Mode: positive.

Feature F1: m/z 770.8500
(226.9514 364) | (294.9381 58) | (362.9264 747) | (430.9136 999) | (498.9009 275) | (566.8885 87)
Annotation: Probably not a sample metabolite as such: salt cluster ion, C11H7O18F6Na10+. Confidence 0.90. tR 462 s.

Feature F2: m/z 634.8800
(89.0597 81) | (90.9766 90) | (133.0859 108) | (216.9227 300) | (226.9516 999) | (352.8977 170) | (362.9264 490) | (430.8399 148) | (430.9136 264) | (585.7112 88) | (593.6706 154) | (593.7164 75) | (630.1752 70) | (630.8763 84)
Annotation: Likely inorganic or metal-containing ion. Confidence 0.65. tR 463 s.

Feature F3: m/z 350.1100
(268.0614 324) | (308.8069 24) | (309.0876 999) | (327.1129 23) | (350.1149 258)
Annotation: No formula scored well. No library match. tR 464 s.

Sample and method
Sample origin: Methylobacter tundripaludum
MS platform: Q-Exactive
Preparation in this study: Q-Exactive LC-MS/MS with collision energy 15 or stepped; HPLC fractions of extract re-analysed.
Data set: Methylobacter Natural Product Discovery
